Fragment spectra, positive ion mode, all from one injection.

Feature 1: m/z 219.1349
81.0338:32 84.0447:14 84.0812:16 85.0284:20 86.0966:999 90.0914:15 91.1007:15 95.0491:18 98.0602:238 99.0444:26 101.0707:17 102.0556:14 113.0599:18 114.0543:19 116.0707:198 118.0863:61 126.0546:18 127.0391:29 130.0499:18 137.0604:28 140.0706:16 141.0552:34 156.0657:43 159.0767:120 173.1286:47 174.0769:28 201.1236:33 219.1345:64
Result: Best ion formula, uncertain: C9H19N2O4+. Class: Carboxylic acids and derivatives. RT 36 s.
Annotated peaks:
86.0966 = C5H12N+
98.0602 = C5H8NO+
116.0707 = C5H10NO2+
118.0863 = C5H12NO2+
156.0657 = C7H10NO3+ loss of C2H9NO
159.0767 = C6H11N2O3+ loss of C3H8O
173.1286 = C8H17N2O2+ loss of CH2O2
219.1345 = C9H19N2O4+ precursor

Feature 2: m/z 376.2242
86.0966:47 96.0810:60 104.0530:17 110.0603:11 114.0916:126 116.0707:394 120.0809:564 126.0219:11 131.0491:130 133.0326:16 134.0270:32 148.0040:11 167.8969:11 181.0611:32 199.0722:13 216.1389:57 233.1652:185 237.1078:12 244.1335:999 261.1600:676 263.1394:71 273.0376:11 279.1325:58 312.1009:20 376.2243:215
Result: C20H30N3O4+; most likely C20H29N3O4 as [M+H]+. No structure assigned. RT 131 s.
Chance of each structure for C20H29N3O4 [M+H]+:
NCCCCCC(=O)NC(Cc1ccccc1)C(=O)N1CCCC1C(=O)O (in silico): 0.16
other: 0.84
Annotated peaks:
86.0966 = C5H12N+
96.0810 = C6H10N+
114.0916 = C6H12NO+
116.0707 = C5H10NO2+
120.0809 = C8H10N+
131.0491 = C9H7O+
216.1389 = C14H18NO+
233.1652 = C14H21N2O+
244.1335 = C15H18NO2+
261.1600 = C15H21N2O2+
263.1394 = C14H19N2O3+
376.2243 = C20H30N3O4+ precursor

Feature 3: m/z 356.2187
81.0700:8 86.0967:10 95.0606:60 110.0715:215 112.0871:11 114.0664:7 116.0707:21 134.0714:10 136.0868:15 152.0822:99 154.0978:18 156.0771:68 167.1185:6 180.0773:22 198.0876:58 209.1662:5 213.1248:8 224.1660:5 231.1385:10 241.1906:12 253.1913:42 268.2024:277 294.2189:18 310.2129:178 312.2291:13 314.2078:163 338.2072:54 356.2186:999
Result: Tentatively N(alpha)-acetyl-N(tele)-(1,4-dihydroxynonan-3-yl)-histidine, CCCCCC(O)C(CCO)n1cnc(CC(NC(C)=O)C(=O)O)c1 (C17H29N3O5, [M+H]+). RT 128 s.
Chance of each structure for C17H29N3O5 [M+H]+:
N(alpha)-acetyl-N(tele)-(1,4-dihydroxynonan-3-yl)-histidine, CCCCCC(O)C(CCO)n1cnc(CC(NC(C)=O)C(=O)O)c1: 0.54
other: 0.46
Annotated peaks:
95.0606 = C5H7N2+
110.0715 = C5H8N3+
112.0871 = C5H10N3+
116.0707 = C5H10NO2+
136.0868 = C7H10N3+
152.0822 = C7H10N3O+
154.0978 = C7H12N3O+
156.0771 = C6H10N3O2+
180.0773 = C8H10N3O2+
198.0876 = C8H12N3O3+
241.1906 = C13H25N2O2+
253.1913 = C14H25N2O2+
268.2024 = C14H26N3O2+ loss of C3H4O3
294.2189 = C16H28N3O2+ loss of CH2O3
310.2129 = C16H28N3O3+ loss of CH2O2
312.2291 = C16H30N3O3+ loss of CO2
314.2078 = C15H28N3O4+ loss of C2H2O
338.2072 = C17H28N3O4+ loss of H2O
356.2186 = C17H30N3O5+ precursor

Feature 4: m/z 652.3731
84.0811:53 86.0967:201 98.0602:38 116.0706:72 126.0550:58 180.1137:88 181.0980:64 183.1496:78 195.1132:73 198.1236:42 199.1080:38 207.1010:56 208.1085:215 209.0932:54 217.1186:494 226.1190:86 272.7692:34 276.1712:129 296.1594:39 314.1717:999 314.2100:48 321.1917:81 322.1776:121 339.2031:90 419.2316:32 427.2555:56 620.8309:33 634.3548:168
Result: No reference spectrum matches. No confident formula. Fragments with one fitting formula: 126.0550 C6H8NO2+, 116.0706 C5H10NO2+, 86.0967 C5H12N+, 84.0811 C5H10N+. RT 124 s.

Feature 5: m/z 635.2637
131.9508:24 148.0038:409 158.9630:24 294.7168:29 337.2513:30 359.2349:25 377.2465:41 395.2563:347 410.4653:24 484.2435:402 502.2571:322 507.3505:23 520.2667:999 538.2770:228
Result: Best ion formula, uncertain: C26H48N2NaO10S2+. This ion alone may not settle the call. RT 167 s.

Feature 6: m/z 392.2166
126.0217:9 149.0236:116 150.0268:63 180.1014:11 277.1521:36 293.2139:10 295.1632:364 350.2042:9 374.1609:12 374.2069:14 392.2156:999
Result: C18H31N3NaO5+; most likely C18H31N3O5 as [M+Na]+. No structure assigned. This ion alone may not settle the call. RT 143 s.
Annotated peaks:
149.0236 = C8H5O3+
150.0268 = C4H5N3NaO2+
277.1521 = C13H22N2NaO3+
295.1632 = C13H24N2NaO4+ loss of C5H7NO
392.2156 = C18H31N3NaO5+ precursor

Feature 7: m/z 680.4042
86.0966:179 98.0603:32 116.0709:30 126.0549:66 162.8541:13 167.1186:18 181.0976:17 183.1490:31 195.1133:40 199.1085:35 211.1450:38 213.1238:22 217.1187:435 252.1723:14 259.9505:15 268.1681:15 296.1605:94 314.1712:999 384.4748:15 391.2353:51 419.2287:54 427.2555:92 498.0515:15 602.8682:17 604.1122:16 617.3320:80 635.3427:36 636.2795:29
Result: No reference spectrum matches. No confident formula. Fragments with one fitting formula: 126.0549 C6H8NO2+, 86.0966 C5H12N+. RT 131 s.

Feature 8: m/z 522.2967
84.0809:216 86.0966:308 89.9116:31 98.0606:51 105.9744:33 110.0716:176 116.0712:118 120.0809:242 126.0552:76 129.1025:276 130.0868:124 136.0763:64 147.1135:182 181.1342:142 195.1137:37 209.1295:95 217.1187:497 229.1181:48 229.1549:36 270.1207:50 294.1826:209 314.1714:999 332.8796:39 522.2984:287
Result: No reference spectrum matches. Candidate ion formulas, none certain: C30H40N3O5+ 0.35. Fragments with one fitting formula: 147.1135 C6H15N2O2+, 136.0763 C8H10NO+, 130.0868 C6H12NO2+, 129.1025 C6H13N2O+, 126.0552 C6H8NO2+, 120.0809 C8H10N+, 116.0712 C5H10NO2+, 110.0716 C5H8N3+, 98.0606 C5H8NO+, 86.0966 C5H12N+, 84.0809 C5H10N+. RT 124 s.

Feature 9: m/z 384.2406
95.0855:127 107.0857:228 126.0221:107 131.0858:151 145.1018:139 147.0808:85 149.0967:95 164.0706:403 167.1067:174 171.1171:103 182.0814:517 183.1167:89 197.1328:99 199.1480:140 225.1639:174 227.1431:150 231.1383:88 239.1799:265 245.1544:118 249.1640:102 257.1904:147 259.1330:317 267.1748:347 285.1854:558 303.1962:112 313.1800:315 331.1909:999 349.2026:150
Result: Probably not a sample metabolite as such: calcium adduct ion, CaC17H36N4O3+. RT 158 s.

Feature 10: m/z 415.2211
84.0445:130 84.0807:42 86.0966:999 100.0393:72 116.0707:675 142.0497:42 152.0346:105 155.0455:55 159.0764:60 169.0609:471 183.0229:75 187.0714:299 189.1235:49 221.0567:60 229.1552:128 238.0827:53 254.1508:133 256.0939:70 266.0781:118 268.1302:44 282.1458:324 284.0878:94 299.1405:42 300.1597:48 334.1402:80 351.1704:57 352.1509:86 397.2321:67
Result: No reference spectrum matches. No confident formula. Fragments with one fitting formula: 169.0609 C7H9N2O3+, 159.0764 C6H11N2O3+, 155.0455 C6H7N2O3+, 116.0707 C5H10NO2+, 100.0393 C4H6NO2+, 86.0966 C5H12N+, 84.0445 C4H6NO+. RT 130 s.

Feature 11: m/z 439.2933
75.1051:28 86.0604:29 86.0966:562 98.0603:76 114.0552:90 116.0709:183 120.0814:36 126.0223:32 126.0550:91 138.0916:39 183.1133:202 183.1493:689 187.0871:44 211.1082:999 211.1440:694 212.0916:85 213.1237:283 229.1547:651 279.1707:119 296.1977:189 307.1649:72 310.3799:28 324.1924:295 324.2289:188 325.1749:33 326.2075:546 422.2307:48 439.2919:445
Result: C22H39N4O5+; most likely C22H38N4O5 as [M+H]+. No structure assigned. A better scan would help confirm this. RT 138 s.
Annotated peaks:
86.0966 = C5H12N+
98.0603 = C5H8NO+
114.0552 = C5H8NO2+
116.0709 = C5H10NO2+
126.0550 = C6H8NO2+
183.1133 = C9H15N2O2+
183.1493 = C10H19N2O+
187.0871 = C11H11N2O+
211.1082 = C10H15N2O3+
211.1440 = C11H19N2O2+
212.0916 = C10H14NO4+
213.1237 = C10H17N2O3+
229.1547 = C11H21N2O3+
279.1707 = C15H23N2O3+
296.1977 = C15H26N3O3+
307.1649 = C16H23N2O4+
324.1924 = C16H26N3O4+
324.2289 = C17H30N3O3+
326.2075 = C16H28N3O4+
439.2919 = C22H39N4O5+ precursor

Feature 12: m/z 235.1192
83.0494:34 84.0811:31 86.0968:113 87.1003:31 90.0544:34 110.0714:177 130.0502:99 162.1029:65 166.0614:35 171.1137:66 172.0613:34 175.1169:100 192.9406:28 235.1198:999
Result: Tentatively Cyclo(his-pro), O=C1C(Cc2cnc[nH]2)N=C(O)C2CCCN12 (C11H14N4O2, [M+H]+). RT 36 s.
Chance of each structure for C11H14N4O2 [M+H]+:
Cyclo(his-pro), O=C1C(Cc2cnc[nH]2)N=C(O)C2CCCN12: 0.64
other: 0.36
Annotated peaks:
83.0494 = C5H7O+
84.0811 = C5H10N+
86.0968 = C5H12N+
90.0544 = C3H8NO2+
110.0714 = C5H8N3+
162.1029 = C9H12N3+ loss of C2H3NO2
166.0614 = C7H8N3O2+ loss of C4H7N
235.1198 = C11H15N4O2+ precursor

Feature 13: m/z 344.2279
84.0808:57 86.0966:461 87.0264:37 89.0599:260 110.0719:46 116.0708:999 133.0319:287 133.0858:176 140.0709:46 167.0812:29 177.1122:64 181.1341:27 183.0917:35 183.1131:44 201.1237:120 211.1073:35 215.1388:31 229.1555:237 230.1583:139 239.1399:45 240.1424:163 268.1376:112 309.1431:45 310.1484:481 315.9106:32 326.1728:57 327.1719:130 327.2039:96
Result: Composition C14H34NO8+; not identified further. A better scan would help confirm this. RT 126 s.
Annotated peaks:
89.0599 = C4H9O2+
133.0858 = C6H13O3+
177.1122 = C8H17O4+

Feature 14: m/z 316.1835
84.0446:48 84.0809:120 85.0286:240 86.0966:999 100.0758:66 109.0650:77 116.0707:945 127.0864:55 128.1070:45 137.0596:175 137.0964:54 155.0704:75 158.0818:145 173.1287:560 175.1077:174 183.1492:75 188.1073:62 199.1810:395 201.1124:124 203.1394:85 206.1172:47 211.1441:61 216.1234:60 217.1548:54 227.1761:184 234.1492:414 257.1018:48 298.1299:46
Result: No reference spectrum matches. No confident formula. Fragments with one fitting formula: 173.1287 C8H17N2O2+, 116.0707 C5H10NO2+, 109.0650 C7H9O+, 100.0758 C5H10NO+, 86.0966 C5H12N+, 85.0286 C4H5O2+, 84.0809 C5H10N+. RT 125 s.

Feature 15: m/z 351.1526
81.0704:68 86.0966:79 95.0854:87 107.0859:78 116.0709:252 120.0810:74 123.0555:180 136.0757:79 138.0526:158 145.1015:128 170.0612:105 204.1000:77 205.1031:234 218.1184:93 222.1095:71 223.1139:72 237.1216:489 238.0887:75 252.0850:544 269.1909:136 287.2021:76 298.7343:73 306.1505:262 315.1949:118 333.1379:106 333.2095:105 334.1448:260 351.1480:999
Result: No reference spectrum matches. No confident formula. Precursor loses C5H7NO3 to 222.1095. Fragments with one fitting formula: 145.1015 C11H13+, 136.0757 C8H10NO+, 123.0555 C6H7N2O+, 120.0810 C8H10N+, 116.0709 C5H10NO2+, 107.0859 C8H11+, 95.0854 C7H11+, 86.0966 C5H12N+, 81.0704 C6H9+. RT 132 s.

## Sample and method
Source: Mus musculus
Acquired on: Q Exactive
Study design: Fecal metabolomics of mice in four groups combining bile salt hydrolase status (BSH+ or BSH-) with air or intermittent hypoxia exposure. The study asks how hypoxia and bile salt hydrolase activity change the fecal bile acid and metabolite profile.
This injection: material: feces
Dataset: IHCair BSH mouse fecal QE
